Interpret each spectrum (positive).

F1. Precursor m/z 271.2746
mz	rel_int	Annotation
240.2315	100	C15H30NO+ loss of CH5N
271.2733	42	C16H35N2O+ precursor
254.2470	18	C16H32NO+ loss of NH3
251.0490	5
243.0804	4
259.0541	3
265.0638	2
227.0486	2
268.0305	2
255.0428	1
243.1156	1
72.0796	1
196.0206	1
Identity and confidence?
Likely formula C16H34N2O ([M+H]+, ion C16H35N2O+). (p = 0.97). Retention time: 488 s.
Ranked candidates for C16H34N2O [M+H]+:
- N-[3-(methylamino)propyl]dodecanamide, CCCCCCCCCCCC(=O)NCCCNC 30%
- N-(3-aminopropyl)-N-methyldodecanamide, CCCCCCCCCCCC(=O)N(C)CCCN 7%
- something else 63%

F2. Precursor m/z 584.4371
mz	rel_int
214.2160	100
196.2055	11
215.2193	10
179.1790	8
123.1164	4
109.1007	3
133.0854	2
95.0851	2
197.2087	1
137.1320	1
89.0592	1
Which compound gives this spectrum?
Ranked ion formulas (unconfirmed): C29H62NO10+, score 0.78. Under C29H62NO10+: fragment formulas: 214.2160 C13H28NO+, 196.2055 C13H26N+, 179.1790 C13H23+, 123.1164 C9H15+. Retention time: 195 s.

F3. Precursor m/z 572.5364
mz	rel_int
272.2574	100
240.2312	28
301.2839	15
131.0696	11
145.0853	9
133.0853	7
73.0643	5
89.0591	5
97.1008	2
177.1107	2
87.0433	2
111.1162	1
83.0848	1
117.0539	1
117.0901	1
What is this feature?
Ranked ion formulas (unconfirmed): C33H70N3O4+, score 0.14. By mass alone: 145.0853 C7H13O3+, 133.0853 C6H13O3+, 131.0696 C6H11O3+, 89.0591 C4H9O2+, 73.0643 C4H9O+. Retention time: 494 s.

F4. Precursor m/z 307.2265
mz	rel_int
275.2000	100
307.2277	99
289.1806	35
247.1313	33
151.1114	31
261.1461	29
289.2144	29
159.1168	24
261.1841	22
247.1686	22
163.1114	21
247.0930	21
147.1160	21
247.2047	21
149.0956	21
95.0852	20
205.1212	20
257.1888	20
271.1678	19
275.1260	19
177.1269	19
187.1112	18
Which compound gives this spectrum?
Neutral losses: H2O to 289.2144, CH4O to 275.2000, C2H6O to 261.1841, C2H4O2 to 247.2047. By mass alone: 163.1114 C11H15O+, 151.1114 C10H15O+, 149.0956 C10H13O+, 147.1160 C11H15+, 95.0852 C7H11+. Retention time: 947 s.

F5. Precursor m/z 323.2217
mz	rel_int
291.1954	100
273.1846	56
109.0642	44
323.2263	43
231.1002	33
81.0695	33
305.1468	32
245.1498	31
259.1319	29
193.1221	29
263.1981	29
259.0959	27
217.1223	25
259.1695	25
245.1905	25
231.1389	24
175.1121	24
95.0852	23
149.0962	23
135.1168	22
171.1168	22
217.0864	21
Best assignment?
Composition C19H31O4+; not identified further. Retention time: 958 s.

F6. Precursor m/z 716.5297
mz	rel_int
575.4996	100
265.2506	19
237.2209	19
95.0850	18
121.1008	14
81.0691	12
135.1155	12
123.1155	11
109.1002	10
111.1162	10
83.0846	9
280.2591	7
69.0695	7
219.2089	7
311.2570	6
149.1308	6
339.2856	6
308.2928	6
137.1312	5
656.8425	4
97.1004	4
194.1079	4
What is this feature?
By mass alone: 121.1008 C9H13+, 111.1162 C8H15+, 95.0850 C7H11+, 81.0691 C6H9+, 69.0695 C5H9+. Retention time: 840 s.

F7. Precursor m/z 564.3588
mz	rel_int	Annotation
89.0592	100	C4H9O2+
143.0698	82	C7H11O3+
133.0852	80	C6H13O3+
99.0435	36	C5H7O2+
87.0434	22	C4H7O2+
160.0962	20	C7H14NO3+
101.0591	20	C5H9O2+
125.0590	18	C7H9O2+
113.0590	17	C6H9O2+
131.0697	14	C6H11O3+
73.0281	14	C3H5O2+
177.1116	14	C8H17O4+
126.0904	13
71.0487	12	C4H7O+
273.1797	12
546.2401	12
103.0747	11	C5H11O2+
436.2527	11
111.0433	10	C6H7O2+
370.1576	10
84.0804	10
115.0745	10	C6H11O2+
Identity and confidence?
Likely formula C24H50O13 ([M+NH4]+, ion C24H54NO13+). Class: Organooxygen compounds. (p = 0.89). Retention time: 325 s.
Ranked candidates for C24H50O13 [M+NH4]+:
- dodecaethylene glycol, OCCOCCOCCOCCOCCOCCOCCOCCOCCOCCOCCOCCO 20%
- something else 80%

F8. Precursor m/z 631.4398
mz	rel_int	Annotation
631.4367	100	C32H64NaO10+ precursor
125.0954	19	C8H13O+
149.0953	13	C10H13O+
75.0435	10	C3H7O2+
167.1059	9	C10H15O2+
107.0851	8	C8H11+
217.1228	5
161.0952	5	C11H13O+
261.1841	5	C17H25O2+
95.0847	4	C7H11+
117.0538	4	C5H9O3+
279.1937	4	C17H27O3+
121.1008	4	C9H13+
109.1006	4	C8H13+
133.1005	3	C10H13+
139.1113	3	C9H15O+
135.1162	3	C10H15+
189.1271	3	C13H17O+
111.0798	3	C7H11O+
139.0747	3	C8H11O2+
123.0800	3	C8H11O+
163.1111	3	C11H15O+
Which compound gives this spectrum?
Ion formula probably C32H64NaO10+. This ion alone may not settle the call. (p = 0.70). Retention time: 661 s.

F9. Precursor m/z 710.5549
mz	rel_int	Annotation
710.5524	100	C39H77NNaO8+ precursor
164.0075	14
120.9655	8
547.4689	7	C33H64NaO4+
569.4520	6
311.2960	3
237.2211	2	C16H29O+
203.0517	2	C6H12NaO6+
413.2013	2
548.4938	2
152.0221	1
283.2244	1
81.0694	1	C6H9+
162.9174	1
699.8565	1
470.2756	1
103.1106	1	C6H15O+
480.5701	1
329.0811	1
54.9115	1
281.9230	1
51.9955	1
Which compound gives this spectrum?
Likely the lipid HexCer 33:0;O2 (C39H77NO8, [M+Na]+). This ion alone may not settle the call. (p = 0.88). Retention time: 734 s.

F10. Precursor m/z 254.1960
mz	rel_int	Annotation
117.0540	100	C5H9O3+
103.0747	66	C5H11O2+
209.1380	26	C9H21O5+ loss of C2H7N
222.0752	12
133.0856	12	C6H13O3+
222.1501	12
89.0590	10	C4H9O2+
194.1163	9
194.0818	9
182.8355	9
161.0815	8
222.1112	7
167.0151	6
59.0489	6	C3H7O+
196.0189	6
185.9357	6
180.8909	5
58.8887	5
81.9240	5
114.9819	5
67.0273	4
Annotation?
Likely formula C11H24O5 ([M+NH4]+, ion C11H28NO5+). Class: Organooxygen compounds. (p = 0.80). Retention time: 853 s.
Ranked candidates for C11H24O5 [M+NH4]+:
- 1-[2-[2-(2-ethoxyethoxy)ethoxy]ethoxy]-2-methoxyethane, CCOCCOCCOCCOCCOC 12%
- something else 88%

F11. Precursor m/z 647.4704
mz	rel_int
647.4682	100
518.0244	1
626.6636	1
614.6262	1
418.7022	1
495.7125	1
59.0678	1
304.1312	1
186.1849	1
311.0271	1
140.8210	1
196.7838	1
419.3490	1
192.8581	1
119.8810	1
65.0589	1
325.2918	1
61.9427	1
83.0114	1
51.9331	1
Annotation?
Ion formula probably C33H68NaO10+. This ion alone may not settle the call. Retention time: 642 s.

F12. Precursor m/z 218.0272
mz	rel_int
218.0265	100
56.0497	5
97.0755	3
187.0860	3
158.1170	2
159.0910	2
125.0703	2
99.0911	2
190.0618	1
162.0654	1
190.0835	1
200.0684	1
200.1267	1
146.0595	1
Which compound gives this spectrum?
No annotation. Retention time: 127 s.

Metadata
Source given for the study: environmental samples
Instrument: LTQ Orbitrap Elite
Study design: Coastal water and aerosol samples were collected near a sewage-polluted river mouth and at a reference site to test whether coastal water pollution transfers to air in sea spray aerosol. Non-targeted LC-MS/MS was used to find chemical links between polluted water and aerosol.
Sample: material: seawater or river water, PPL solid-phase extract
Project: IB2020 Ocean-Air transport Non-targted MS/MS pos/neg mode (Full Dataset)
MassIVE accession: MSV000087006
